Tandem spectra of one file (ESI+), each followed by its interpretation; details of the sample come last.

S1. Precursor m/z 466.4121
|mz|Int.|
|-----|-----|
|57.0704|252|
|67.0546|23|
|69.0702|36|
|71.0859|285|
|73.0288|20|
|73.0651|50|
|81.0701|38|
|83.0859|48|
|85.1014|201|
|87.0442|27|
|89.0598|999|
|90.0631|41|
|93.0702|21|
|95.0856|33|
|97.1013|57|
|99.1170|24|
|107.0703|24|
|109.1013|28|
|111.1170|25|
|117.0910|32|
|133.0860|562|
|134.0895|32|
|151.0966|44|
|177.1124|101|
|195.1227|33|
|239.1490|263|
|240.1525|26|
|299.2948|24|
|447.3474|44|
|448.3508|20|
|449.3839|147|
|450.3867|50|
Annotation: Tentatively CCCCCCCCCCCCCCCOCCOCCOCCOCCOCCO or a related isomer (C25H52O6, [M+NH4]+). RT 5.3 min.
Annotated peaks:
- 449.3839 = C25H53O6+
- 239.1490 = C10H23O6+
- 151.0966 = C6H15O4+
- 97.1013 = C7H13+
- 85.1014 = C6H13+
- 83.0859 = C6H11+
- 73.0651 = C4H9O+
- 71.0859 = C5H11+
- 57.0704 = C4H9+
Structure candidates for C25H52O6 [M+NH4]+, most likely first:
- 0.56 CCCCCCCCCCCCCCCOCCOCCOCCOCCOCCO
- 0.44 none of these

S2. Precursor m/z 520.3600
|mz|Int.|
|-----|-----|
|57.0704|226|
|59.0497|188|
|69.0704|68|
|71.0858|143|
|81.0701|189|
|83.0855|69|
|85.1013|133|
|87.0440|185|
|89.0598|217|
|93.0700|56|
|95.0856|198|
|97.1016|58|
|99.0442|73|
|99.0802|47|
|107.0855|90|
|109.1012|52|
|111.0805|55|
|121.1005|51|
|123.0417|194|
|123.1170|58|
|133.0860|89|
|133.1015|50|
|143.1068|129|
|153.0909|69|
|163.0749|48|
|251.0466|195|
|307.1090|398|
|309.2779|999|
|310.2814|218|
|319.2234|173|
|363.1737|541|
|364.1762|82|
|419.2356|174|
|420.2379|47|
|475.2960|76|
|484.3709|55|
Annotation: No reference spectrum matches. No confident formula. Small ions: 123.1170 C9H15+, 109.1012 C8H13+, 107.0855 C8H11+, 97.1016 C7H13+, 95.0856 C7H11+, 93.0700 C7H9+, 89.0598 C4H9O2+, 87.0440 C4H7O2+, 85.1013 C6H13+, 83.0855 C6H11+, 81.0701 C6H9+, 71.0858 C5H11+, 69.0704 C5H9+, 59.0497 C3H7O+, 57.0704 C4H9+. Often a marker: 89.0598 (polyethylene glycol unit); isomers are possible. RT 5.4 min.

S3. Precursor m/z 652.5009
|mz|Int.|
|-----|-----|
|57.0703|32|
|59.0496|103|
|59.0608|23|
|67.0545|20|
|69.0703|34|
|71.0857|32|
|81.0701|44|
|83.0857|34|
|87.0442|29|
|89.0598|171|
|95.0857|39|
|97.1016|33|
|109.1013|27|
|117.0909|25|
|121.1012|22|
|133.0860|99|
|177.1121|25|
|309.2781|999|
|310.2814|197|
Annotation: Tentatively CCCCCCCCC=CCCCCCCCC(=O)OCCOCCOCCOCCOCCOCCOCCOCCO or a related isomer (C34H66O10, [M+NH4]+). RT 5.3 min.
Annotated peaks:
- 309.2781 = C20H37O2+
- 81.0701 = C6H9+
- 59.0496 = C3H7O+
Structure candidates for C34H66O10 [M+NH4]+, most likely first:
- 0.58 CCCCCCCCC=CCCCCCCCC(=O)OCCOCCOCCOCCOCCOCCOCCOCCO
- 0.42 none of these

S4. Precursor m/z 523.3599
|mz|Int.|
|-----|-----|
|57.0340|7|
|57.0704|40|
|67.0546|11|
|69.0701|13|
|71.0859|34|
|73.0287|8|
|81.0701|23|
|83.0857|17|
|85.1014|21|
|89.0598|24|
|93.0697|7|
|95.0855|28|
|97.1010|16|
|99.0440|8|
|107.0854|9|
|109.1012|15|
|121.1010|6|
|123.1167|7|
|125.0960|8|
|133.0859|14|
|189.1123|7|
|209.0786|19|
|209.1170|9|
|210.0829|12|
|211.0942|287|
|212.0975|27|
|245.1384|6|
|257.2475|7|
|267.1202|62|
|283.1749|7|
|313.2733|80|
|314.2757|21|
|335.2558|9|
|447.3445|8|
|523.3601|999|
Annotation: Ion formula probably C28H52NaO7+. RT 5.3 min.
Annotated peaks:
- 523.3601 = C28H52NaO7+ precursor
- 313.2733 = C19H37O3+
- 267.1202 = C12H20NaO5+
- 211.0942 = C9H16NaO4+
- 209.0786 = C9H14NaO4+
- 109.1012 = C8H13+
- 97.1010 = C7H13+
- 95.0855 = C7H11+
- 85.1014 = C6H13+
- 83.0857 = C6H11+
- 81.0701 = C6H9+
- 71.0859 = C5H11+
- 69.0701 = C5H9+
- 57.0704 = C4H9+

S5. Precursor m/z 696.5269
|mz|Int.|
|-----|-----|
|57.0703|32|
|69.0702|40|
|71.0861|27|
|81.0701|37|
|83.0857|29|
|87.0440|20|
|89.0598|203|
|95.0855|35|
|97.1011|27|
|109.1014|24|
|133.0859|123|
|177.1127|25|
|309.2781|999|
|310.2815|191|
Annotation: Tentatively CCCCCCCCC=CCCCCCCCC(=O)OCCOCCOCCOCCOCCOCCOCCOCCOCCO or a related isomer (C36H70O11, [M+NH4]+). RT 5.3 min.
Annotated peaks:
- 309.2781 = C20H37O2+
- 133.0859 = C6H13O3+
- 89.0598 = C4H9O2+
- 69.0702 = C5H9+
Structure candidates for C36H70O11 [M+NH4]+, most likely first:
- 0.65 CCCCCCCCC=CCCCCCCCC(=O)OCCOCCOCCOCCOCCOCCOCCOCCOCCO
- 0.35 none of these

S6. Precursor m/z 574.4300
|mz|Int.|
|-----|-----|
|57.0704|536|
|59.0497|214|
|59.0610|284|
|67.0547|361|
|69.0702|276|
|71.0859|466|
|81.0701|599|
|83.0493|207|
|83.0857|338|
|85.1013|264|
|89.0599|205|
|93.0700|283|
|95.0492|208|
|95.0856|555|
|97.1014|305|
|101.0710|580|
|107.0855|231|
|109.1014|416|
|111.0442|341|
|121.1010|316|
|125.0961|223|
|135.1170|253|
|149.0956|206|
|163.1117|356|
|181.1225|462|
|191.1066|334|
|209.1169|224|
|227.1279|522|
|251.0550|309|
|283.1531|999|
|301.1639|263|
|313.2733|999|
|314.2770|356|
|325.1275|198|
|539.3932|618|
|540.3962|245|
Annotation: Ion formula probably C31H60NO8+. RT 5.3 min.
Annotated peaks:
- 539.3932 = C31H55O7+
- 313.2733 = C19H37O3+
- 301.1639 = C15H25O6+
- 283.1531 = C15H23O5+
- 227.1279 = C12H19O4+
- 209.1169 = C12H17O3+
- 191.1066 = C12H15O2+
- 181.1225 = C11H17O2+
- 163.1117 = C11H15O+
- 149.0956 = C10H13O+
- 135.1170 = C10H15+
- 111.0442 = C6H7O2+
- 109.1014 = C8H13+
- 107.0855 = C8H11+
- 97.1014 = C7H13+
- 95.0856 = C7H11+
- 95.0492 = C6H7O+
- 93.0700 = C7H9+
- 85.1013 = C6H13+
- 83.0857 = C6H11+
- 83.0493 = C5H7O+
- 81.0701 = C6H9+
- 71.0859 = C5H11+
- 69.0702 = C5H9+
- 67.0547 = C5H7+
- 59.0497 = C3H7O+
- 57.0704 = C4H9+

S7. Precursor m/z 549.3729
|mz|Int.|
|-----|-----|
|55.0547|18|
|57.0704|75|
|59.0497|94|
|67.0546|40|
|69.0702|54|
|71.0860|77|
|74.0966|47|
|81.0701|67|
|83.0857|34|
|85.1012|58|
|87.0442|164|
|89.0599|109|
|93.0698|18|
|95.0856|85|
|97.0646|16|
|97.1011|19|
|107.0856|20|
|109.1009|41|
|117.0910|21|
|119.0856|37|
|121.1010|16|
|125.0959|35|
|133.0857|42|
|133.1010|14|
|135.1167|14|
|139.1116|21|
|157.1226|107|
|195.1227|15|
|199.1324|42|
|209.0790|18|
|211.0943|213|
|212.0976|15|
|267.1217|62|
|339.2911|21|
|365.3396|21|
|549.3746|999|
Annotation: Ion formula probably C30H54NaO7+. RT 5.4 min.
Annotated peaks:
- 549.3746 = C30H54NaO7+ precursor
- 339.2911 = C21H39O3+
- 211.0943 = C9H16NaO4+
- 209.0790 = C9H14NaO4+
- 199.1324 = C11H19O3+
- 195.1227 = C8H19O5+
- 157.1226 = C9H17O2+
- 139.1116 = C9H15O+
- 135.1167 = C10H15+
- 133.1010 = C10H13+
- 119.0856 = C9H11+
- 117.0910 = C6H13O2+
- 109.1009 = C8H13+
- 107.0856 = C8H11+
- 97.1011 = C7H13+
- 97.0646 = C6H9O+
- 95.0856 = C7H11+
- 93.0698 = C7H9+
- 87.0442 = C4H7O2+
- 85.1012 = C6H13+
- 83.0857 = C6H11+
- 81.0701 = C6H9+
- 71.0860 = C5H11+
- 69.0702 = C5H9+
- 67.0546 = C5H7+
- 59.0497 = C3H7O+
- 57.0704 = C4H9+
- 55.0547 = C4H7+

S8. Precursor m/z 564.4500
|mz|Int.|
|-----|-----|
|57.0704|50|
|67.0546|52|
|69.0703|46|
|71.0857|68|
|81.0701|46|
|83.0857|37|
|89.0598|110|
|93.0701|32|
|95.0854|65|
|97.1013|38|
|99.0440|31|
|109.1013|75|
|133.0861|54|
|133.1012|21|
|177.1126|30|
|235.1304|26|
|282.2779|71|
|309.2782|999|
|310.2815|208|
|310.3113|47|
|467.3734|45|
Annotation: Tentatively CCCCCCCCC=CCCCCCCCC(=O)OCCOCCOCCOCCOCCOCCO or a related isomer (C30H58O8, [M+NH4]+). RT 5.4 min.
Annotated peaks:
- 467.3734 = C28H51O5+
- 310.3113 = C20H40NO+
- 309.2782 = C20H37O2+
- 282.2779 = C18H36NO+
- 109.1013 = C8H13+
- 95.0854 = C7H11+
- 81.0701 = C6H9+
- 71.0857 = C5H11+
- 69.0703 = C5H9+
- 67.0546 = C5H7+
- 57.0704 = C4H9+
Structure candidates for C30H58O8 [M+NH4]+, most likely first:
- 0.67 CCCCCCCCC=CCCCCCCCC(=O)OCCOCCOCCOCCOCCOCCO
- 0.33 none of these

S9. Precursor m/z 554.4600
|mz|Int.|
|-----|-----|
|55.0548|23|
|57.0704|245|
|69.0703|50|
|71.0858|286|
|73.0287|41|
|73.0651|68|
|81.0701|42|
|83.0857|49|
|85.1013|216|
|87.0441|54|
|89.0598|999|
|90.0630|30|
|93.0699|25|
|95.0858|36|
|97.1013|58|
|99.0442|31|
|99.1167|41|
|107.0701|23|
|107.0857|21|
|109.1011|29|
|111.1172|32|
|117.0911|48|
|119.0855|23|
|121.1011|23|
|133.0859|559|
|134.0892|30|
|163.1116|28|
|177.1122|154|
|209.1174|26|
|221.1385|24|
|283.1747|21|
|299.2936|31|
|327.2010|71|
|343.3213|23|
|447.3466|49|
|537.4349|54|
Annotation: Tentatively CCCCCCCCCCCCCCCOCCOCCOCCOCCOCCOCCOCCO or a related isomer (C29H60O8, [M+NH4]+). Class: Organooxygen compounds. RT 5.3 min.
Annotated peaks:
- 537.4349 = C29H61O8+
- 327.2010 = C14H31O8+
- 117.0911 = C6H13O2+
- 99.1167 = C7H15+
- 97.1013 = C7H13+
- 87.0441 = C4H7O2+
- 85.1013 = C6H13+
- 83.0857 = C6H11+
- 81.0701 = C6H9+
- 73.0651 = C4H9O+
- 73.0287 = C3H5O2+
- 71.0858 = C5H11+
- 69.0703 = C5H9+
- 57.0704 = C4H9+
Structure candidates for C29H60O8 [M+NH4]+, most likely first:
- 0.38 CCCCCCCCCCCCCCCOCCOCCOCCOCCOCCOCCOCCO
- 0.62 none of these

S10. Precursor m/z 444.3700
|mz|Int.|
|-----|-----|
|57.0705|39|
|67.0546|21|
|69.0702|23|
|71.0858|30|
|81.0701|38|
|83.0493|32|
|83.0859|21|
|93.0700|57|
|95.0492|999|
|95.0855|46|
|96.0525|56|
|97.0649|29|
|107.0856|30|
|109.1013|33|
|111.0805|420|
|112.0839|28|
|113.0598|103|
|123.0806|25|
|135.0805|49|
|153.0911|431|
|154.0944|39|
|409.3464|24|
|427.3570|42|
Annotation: Ion formula probably C25H50NO5+. RT 5.4 min.
Annotated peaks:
- 153.0911 = C9H13O2+
- 135.0805 = C9H11O+
- 113.0598 = C6H9O2+
- 111.0805 = C7H11O+
- 95.0855 = C7H11+
- 95.0492 = C6H7O+
- 93.0700 = C7H9+

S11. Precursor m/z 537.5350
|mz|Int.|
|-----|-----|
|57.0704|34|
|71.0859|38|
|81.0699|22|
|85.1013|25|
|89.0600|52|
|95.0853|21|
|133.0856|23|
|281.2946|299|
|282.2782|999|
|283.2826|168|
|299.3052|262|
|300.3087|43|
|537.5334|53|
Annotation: [M+H]+ of C34H68N2O2; probably N-[2-(hexadecanoylamino)ethyl]hexadecanamide, CCCCCCCCCCCCCCCC(=O)NCCNC(=O)CCCCCCCCCCCCCCC or a near isomer. RT 5.3 min.
Annotated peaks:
- 537.5334 = C34H69N2O2+ precursor
- 299.3052 = C18H39N2O+
- 282.2782 = C18H36NO+
- 281.2946 = C18H37N2+
Structure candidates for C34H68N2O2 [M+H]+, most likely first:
- 0.71 N-[2-(hexadecanoylamino)ethyl]hexadecanamide, CCCCCCCCCCCCCCCC(=O)NCCNC(=O)CCCCCCCCCCCCCCC
- 0.29 none of these

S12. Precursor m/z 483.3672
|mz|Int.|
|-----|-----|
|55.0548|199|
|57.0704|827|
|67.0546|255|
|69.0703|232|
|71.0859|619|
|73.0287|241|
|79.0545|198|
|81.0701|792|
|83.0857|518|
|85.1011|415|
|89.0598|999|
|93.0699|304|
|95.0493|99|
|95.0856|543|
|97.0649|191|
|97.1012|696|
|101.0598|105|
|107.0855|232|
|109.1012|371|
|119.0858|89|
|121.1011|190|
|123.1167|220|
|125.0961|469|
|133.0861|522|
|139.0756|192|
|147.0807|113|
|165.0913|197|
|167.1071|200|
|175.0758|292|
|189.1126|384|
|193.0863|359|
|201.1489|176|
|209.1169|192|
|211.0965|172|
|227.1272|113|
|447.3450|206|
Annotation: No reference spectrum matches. Candidate ion formulas, none certain: C28H51O6+ (score 0.73, explains 100%). If right, neutral C28H50O6, [M+H]+. If C28H51O6+: assigned ions: 447.3450 C28H47O4+, 227.1272 C12H19O4+, 211.0965 C11H15O4+, 209.1169 C12H17O3+, 201.1489 C11H21O3+, 193.0863 C11H13O3+, 189.1126 C9H17O4+, 175.0758 C11H11O2+, 167.1071 C10H15O2+, 165.0913 C10H13O2+, 147.0807 C10H11O+, 139.0756 C8H11O2+, 123.1167 C9H15+, 119.0858 C9H11+, 109.1012 C8H13+, 107.0855 C8H11+, 101.0598 C5H9O2+, 97.1012 C7H13+, 97.0649 C6H9O+, 95.0856 C7H11+, 95.0493 C6H7O+, 93.0699 C7H9+, 85.1011 C6H13+, 83.0857 C6H11+, 81.0701 C6H9+, 79.0545 C6H7+, 73.0287 C3H5O2+, 71.0859 C5H11+, 69.0703 C5H9+, 67.0546 C5H7+, 57.0704 C4H9+, 55.0548 C4H7+. Neutral losses: 2 H2O to 447.3450. RT 5.4 min.

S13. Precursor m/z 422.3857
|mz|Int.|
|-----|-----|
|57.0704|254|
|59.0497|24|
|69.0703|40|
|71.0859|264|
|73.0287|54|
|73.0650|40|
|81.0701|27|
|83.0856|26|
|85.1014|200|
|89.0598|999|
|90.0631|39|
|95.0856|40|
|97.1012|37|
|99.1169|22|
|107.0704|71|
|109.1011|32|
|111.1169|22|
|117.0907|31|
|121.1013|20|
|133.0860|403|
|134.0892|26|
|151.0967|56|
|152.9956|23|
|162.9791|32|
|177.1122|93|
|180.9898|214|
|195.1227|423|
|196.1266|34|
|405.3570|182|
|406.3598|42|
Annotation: Tentatively 2-[2-[2-(2-pentadecoxyethoxy)ethoxy]ethoxy]ethanol, CCCCCCCCCCCCCCCOCCOCCOCCOCCO or a related isomer (C23H48O5, [M+NH4]+). RT 5.4 min.
Annotated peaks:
- 405.3570 = C23H49O5+
- 195.1227 = C8H19O5+
- 151.0967 = C6H15O4+
- 107.0704 = C4H11O3+
- 85.1014 = C6H13+
- 73.0650 = C4H9O+
- 73.0287 = C3H5O2+
- 71.0859 = C5H11+
- 57.0704 = C4H9+
Structure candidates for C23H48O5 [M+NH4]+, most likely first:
- 0.69 2-[2-[2-(2-pentadecoxyethoxy)ethoxy]ethoxy]ethanol, CCCCCCCCCCCCCCCOCCOCCOCCOCCO
- 0.31 none of these

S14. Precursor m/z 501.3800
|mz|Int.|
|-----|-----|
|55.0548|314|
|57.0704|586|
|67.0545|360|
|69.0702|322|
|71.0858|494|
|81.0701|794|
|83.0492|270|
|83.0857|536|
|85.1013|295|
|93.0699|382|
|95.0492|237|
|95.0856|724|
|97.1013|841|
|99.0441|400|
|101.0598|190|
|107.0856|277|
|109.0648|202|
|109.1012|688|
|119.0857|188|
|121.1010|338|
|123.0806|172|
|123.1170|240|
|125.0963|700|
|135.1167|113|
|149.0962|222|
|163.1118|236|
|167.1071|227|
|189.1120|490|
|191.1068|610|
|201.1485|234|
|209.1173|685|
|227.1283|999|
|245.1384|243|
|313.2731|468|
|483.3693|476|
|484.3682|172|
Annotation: Ion formula probably C28H53O7+. RT 5.4 min.
Annotated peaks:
- 483.3693 = C28H51O6+
- 313.2731 = C19H37O3+
- 245.1384 = C12H21O5+
- 227.1283 = C12H19O4+
- 209.1173 = C12H17O3+
- 201.1485 = C11H21O3+
- 191.1068 = C12H15O2+
- 189.1120 = C9H17O4+
- 167.1071 = C10H15O2+
- 163.1118 = C11H15O+
- 149.0962 = C10H13O+
- 135.1167 = C10H15+
- 123.1170 = C9H15+
- 119.0857 = C9H11+
- 109.1012 = C8H13+
- 109.0648 = C7H9O+
- 107.0856 = C8H11+
- 101.0598 = C5H9O2+
- 99.0441 = C5H7O2+
- 97.1013 = C7H13+
- 95.0856 = C7H11+
- 95.0492 = C6H7O+
- 93.0699 = C7H9+
- 85.1013 = C6H13+
- 83.0857 = C6H11+
- 83.0492 = C5H7O+
- 81.0701 = C6H9+
- 71.0858 = C5H11+
- 69.0702 = C5H9+
- 67.0545 = C5H7+
- 57.0704 = C4H9+
- 55.0548 = C4H7+

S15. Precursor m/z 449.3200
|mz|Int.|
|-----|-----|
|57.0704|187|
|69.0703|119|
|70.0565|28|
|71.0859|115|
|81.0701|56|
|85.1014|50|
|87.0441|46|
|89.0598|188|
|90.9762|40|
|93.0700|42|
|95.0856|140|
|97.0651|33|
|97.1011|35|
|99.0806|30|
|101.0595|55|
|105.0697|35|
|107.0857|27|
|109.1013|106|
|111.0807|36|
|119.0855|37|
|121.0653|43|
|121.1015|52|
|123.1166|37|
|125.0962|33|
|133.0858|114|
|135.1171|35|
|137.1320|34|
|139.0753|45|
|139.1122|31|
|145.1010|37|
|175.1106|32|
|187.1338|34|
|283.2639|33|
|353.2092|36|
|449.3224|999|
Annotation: C25H46NaO5+; most likely C25H46O5 as [M+Na]+. No structure assigned. RT 5.4 min.
Annotated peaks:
- 449.3224 = C25H46NaO5+ precursor
- 283.2639 = C18H35O2+
- 187.1338 = C10H19O3+
- 145.1010 = C11H13+
- 139.1122 = C9H15O+
- 139.0753 = C8H11O2+
- 137.1320 = C10H17+
- 135.1171 = C10H15+
- 123.1166 = C9H15+
- 121.0653 = C8H9O+
- 119.0855 = C9H11+
- 111.0807 = C7H11O+
- 109.1013 = C8H13+
- 107.0857 = C8H11+
- 105.0697 = C8H9+
- 101.0595 = C5H9O2+
- 99.0806 = C6H11O+
- 97.1011 = C7H13+
- 97.0651 = C6H9O+
- 95.0856 = C7H11+
- 93.0700 = C7H9+
- 87.0441 = C4H7O2+
- 85.1014 = C6H13+
- 81.0701 = C6H9+
- 71.0859 = C5H11+
- 69.0703 = C5H9+
- 57.0704 = C4H9+

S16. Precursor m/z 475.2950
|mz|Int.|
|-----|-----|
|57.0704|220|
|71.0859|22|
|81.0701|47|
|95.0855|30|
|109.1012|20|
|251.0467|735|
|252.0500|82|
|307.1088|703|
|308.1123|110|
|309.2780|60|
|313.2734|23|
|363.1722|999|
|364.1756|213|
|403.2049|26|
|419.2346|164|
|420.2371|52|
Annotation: C28H44O4P+; most likely C28H43O4P as [M+H]+. No structure assigned. RT 5.4 min.
Annotated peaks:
- 419.2346 = C24H36O4P+
- 363.1722 = C20H28O4P+
- 307.1088 = C16H20O4P+
- 251.0467 = C12H12O4P+
- 81.0701 = C6H9+
- 57.0704 = C4H9+
Structure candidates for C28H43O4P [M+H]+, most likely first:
- 0.30 bis(2,4-ditert-butylphenyl) hydrogen phosphate, CC(C)(C)c1ccc(OP(=O)(O)Oc2ccc(C(C)(C)C)cc2C(C)(C)C)c(C(C)(C)C)c1
- 0.07 bis(2,6-ditert-butylphenyl) hydrogen phosphate, CC(C)(C)c1cccc(C(C)(C)C)c1OP(=O)(O)Oc1c(C(C)(C)C)cccc1C(C)(C)C
- 0.04 CC(C)(C)CC(C)(C)c1ccc(OP(=O)(O)Oc2ccc(C(C)(C)CC(C)(C)C)cc2)cc1
- 0.03 bis(3,5-ditert-butylphenyl) hydrogen phosphate, CC(C)(C)c1cc(OP(=O)(O)Oc2cc(C(C)(C)C)cc(C(C)(C)C)c2)cc(C(C)(C)C)c1
- 0.56 none of these

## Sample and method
Organism: Homo sapiens
Instrument: Q Exactive
Extract: ethanol-water (9:1)
Material: arm skin swab
Method: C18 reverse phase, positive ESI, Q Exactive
Time: day 4
Repository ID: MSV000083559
